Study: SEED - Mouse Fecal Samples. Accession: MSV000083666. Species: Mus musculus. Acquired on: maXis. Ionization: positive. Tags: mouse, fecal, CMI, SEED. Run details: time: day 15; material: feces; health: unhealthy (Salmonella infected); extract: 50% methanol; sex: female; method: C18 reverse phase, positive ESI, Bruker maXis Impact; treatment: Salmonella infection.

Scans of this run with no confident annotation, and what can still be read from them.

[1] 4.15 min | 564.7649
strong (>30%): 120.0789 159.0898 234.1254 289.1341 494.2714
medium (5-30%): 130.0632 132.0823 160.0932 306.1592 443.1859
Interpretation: By mass alone: 159.0898 C10H11N2+. Often a marker: 159.0898 (tryptophan immonium); isomers are possible.

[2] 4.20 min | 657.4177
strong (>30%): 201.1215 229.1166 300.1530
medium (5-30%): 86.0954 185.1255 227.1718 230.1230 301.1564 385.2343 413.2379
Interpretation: Tentatively CCC(C)C(NC(=O)C(C)NC(=O)C(CC(C)C)NC(=O)C(CC(C)C)NC(=O)C(CC(=O)O)NC(=O)C(N)CC(C)C)C(=O)O or a related isomer (C31H56N6O9, [M+H]+). Class: Carboxylic acids and derivatives.
Annotated peaks: 413.2379 C19H33N4O6+; 300.1530 C13H22N3O5+; 230.1230 C8H16N5O3+; 201.1215 C9H17N2O3+; 86.0954 C5H12N+

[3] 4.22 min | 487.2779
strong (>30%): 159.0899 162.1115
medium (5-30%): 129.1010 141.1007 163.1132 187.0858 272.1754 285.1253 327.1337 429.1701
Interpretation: By mass alone: 159.0899 C10H11N2+. Often a marker: 159.0899 (tryptophan immonium); isomers are possible.

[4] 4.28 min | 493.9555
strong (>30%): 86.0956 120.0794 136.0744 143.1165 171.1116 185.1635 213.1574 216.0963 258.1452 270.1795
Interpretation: By mass alone: 120.0794 C8H10N+, 86.0956 C5H12N+. Often a marker: 120.0794 (phenylalanine immonium), 86.0956 (leucine or isoleucine immonium); isomers are possible.

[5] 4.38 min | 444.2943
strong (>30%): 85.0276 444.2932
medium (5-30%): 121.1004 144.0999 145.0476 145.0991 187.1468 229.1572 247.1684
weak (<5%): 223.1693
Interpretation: Likely formula C23H41NO7 ([M+H]+, ion C23H42NO7+).
Annotated peaks: 444.2932 C23H42NO7+ (precursor); 229.1572 C16H21O+; 187.1468 C14H19+; 145.0991 C11H13+; 145.0476 C6H9O4+; 144.0999 C7H14NO2+; 121.1004 C9H13+; 85.0276 C4H5O2+

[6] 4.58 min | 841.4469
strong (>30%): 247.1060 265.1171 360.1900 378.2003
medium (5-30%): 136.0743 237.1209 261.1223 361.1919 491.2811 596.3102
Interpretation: Not annotated.

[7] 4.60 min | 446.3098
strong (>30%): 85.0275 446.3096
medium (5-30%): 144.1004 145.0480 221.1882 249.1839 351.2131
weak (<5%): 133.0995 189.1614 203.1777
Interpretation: A weak lead: CAR 16:1;O3, C23H43NO7, [M+H]+.
Annotated peaks: 446.3096 C23H44NO7+ (precursor); 351.2131 C20H31O5+ loss of C3H13NO2; 221.1882 C15H25O+; 203.1777 C15H23+; 189.1614 C14H21+; 145.0480 C6H9O4+; 144.1004 C7H14NO2+; 133.0995 C10H13+; 85.0275 C4H5O2+

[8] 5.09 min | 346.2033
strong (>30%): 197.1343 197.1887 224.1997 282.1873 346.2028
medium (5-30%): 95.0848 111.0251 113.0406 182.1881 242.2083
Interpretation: Ion formula probably C17H32NO4S+.
Annotated peaks: 346.2028 C17H32NO4S+ (precursor); 282.1873 C16H28NOS+ loss of CH2O2 + H2O; 242.2083 C14H28NO2+ loss of C3H4O2S; 224.1997 C14H26NO+ loss of C3H6O3S; 197.1887 C13H25O+ loss of C4H7NO3S; 197.1343 C12H21S+ loss of C5H11NO4; 182.1881 C12H24N+ loss of C5H8O4S; 113.0406 C6H9S+; 111.0251 C6H7S+; 95.0848 C7H11+

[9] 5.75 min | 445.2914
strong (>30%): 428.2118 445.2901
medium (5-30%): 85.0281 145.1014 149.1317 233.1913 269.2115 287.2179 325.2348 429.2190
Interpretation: By mass alone: 149.1317 C11H17+, 85.0281 C4H5O2+.

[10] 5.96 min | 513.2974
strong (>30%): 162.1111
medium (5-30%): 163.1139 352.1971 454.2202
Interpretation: Ranked ion formulas (unconfirmed): C26H45N2O6S+ (score 0.13, explains 100%). Neutral losses: C3H9N to 454.2202.

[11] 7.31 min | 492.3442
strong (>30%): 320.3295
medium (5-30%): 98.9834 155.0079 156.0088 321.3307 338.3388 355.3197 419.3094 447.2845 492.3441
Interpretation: Probably LPE O-20:2, C25H50NO6P, as [M+H]+.
Annotated peaks: 492.3441 C25H51NO6P+ (precursor); 447.2845 C23H44O6P+ loss of C2H7N; 355.3197 C22H43O3+ loss of C3H8NO3P; 338.3388 C22H44NO+ loss of C3H7O5P; 320.3295 C22H42N+ loss of C3H9O6P; 98.9834 H4O4P+

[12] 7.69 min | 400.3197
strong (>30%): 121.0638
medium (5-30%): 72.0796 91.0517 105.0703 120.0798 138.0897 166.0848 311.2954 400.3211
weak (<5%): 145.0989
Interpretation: Likely formula C26H41NO2 ([M+H]+, ion C26H42NO2+).
Annotated peaks: 400.3211 C26H42NO2+ (precursor); 166.0848 C9H12NO2+; 145.0989 C11H13+; 138.0897 C8H12NO+; 121.0638 C8H9O+; 120.0798 C8H10N+; 72.0796 C4H10N+

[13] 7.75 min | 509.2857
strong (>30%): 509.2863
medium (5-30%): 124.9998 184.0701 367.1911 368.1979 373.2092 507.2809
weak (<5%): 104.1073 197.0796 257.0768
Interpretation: Tentatively Hydrocortisone cypionate, CC12CCC(=O)C=C1CCC1C2C(O)CC2(C)C1CCC2(O)C(=O)COC(=O)CCC1CCCC1 (C29H42O6, [M+Na]+).
Structure candidates for C29H42O6 [M+Na]+, most likely first: Hydrocortisone cypionate, CC12CCC(=O)C=C1CCC1C2C(O)CC2(C)C1CCC2(O)C(=O)COC(=O)CCC1CCCC1 55%; CC12CCC(=O)C=C1CCC1C2C(=O)CC2(C)C1CCC2(O)C(C)(O)OC(=O)CCC1CCCC1 3%; none of these 42%
Annotated peaks: 373.2092 C24H30NaO2+ loss of C5H12O4; 368.1979 C23H28O4+•; 197.0796 C10H13O4+

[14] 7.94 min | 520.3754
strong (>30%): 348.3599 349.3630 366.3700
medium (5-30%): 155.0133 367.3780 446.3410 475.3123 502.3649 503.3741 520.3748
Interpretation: Probably LPE O-22:2, C27H54NO6P, as [M+H]+.
Annotated peaks: 520.3748 C27H55NO6P+ (precursor); 502.3649 C27H53NO5P+ loss of H2O; 475.3123 C25H48O6P+ loss of C2H7N; 366.3700 C24H48NO+ loss of C3H7O5P; 348.3599 C24H46N+ loss of C3H9O6P

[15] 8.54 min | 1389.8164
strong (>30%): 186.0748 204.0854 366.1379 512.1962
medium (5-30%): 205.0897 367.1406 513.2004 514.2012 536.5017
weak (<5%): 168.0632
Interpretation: Tentatively Fuc-GA1 t18:0/16:1, CCCCCCC=CCCCCCCCC(=O)NC(COC1OC(CO)C(OC2OC(CO)C(OC3OC(CO)C(O)C(OC4OC(CO)C(O)C(O)C4OC4OC(C)C(O)C(O)C4O)C3NC(C)=O)C(O)C2O)C(O)C1O)C(O)C(O)CCCCCCCCCCCCCC or a related isomer (C66H120N2O28, [M+H]+). Class: Sphingolipids. A better scan would help confirm this.
Structure candidates for C66H120N2O28 [M+H]+, most likely first: Fuc-GA1 t18:0/16:1, CCCCCCC=CCCCCCCCC(=O)NC(COC1OC(CO)C(OC2OC(CO)C(OC3OC(CO)C(O)C(OC4OC(CO)C(O)C(O)C4OC4OC(C)C(O)C(O)C4O)C3NC(C)=O)C(O)C2O)C(O)C1O)C(O)C(O)CCCCCCCCCCCCCC 12%; none of these 88%
Annotated peaks: 366.1379 C14H24NO10+; 204.0854 C8H14NO5+; 186.0748 C8H12NO4+; 168.0632 C8H10NO3+

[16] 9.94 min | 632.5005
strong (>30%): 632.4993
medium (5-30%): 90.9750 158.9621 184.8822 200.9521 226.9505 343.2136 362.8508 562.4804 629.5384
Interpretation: The ion is C40H67NNaO3+. Another ion of the same compound would help confirm this.

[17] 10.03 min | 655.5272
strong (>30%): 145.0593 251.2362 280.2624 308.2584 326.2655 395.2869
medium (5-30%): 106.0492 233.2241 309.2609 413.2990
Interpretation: Likely formula C37H70N2O7 ([M+H]+, ion C37H71N2O7+). Class: Carboxylic acids and derivatives.
Structure candidates for C37H70N2O7 [M+H]+, most likely first: CC(C)CCCCCCCCCCCC(=O)OC(CCCCCCCCCCCC(C)C)CC(=O)NCC(=O)NC(CO)C(=O)O 49%; NAGlySer 15:0/17:0, CCCCCCCCCCCCCCC(=O)OC(CCCCCCCC)CCCCCCCC(=O)NCC(=O)NC(CO)C(=O)O 5%; none of these 46%
Annotated peaks: 413.2990 C22H41N2O5+; 395.2869 C22H39N2O4+; 326.2655 C19H36NO3+; 280.2624 C18H34NO+; 251.2362 C17H31O+; 233.2241 C17H29+; 145.0593 C5H9N2O3+; 106.0492 C3H8NO3+

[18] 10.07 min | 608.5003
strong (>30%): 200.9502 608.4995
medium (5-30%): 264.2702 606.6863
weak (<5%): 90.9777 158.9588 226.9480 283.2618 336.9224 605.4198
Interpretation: The ion is C38H67NNaO3+. Another ion of the same compound would help confirm this.

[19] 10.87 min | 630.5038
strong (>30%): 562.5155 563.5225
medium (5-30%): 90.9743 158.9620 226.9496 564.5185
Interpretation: Reads as inorganic or metal-containing ion.

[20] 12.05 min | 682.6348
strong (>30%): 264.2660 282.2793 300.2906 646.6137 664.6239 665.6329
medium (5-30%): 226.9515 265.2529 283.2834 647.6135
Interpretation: Neutral losses: H2O to 664.6239, 2 H2O to 646.6137.

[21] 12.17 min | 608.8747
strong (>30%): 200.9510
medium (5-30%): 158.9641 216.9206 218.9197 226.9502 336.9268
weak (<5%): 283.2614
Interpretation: Reads as inorganic or metal-containing ion.
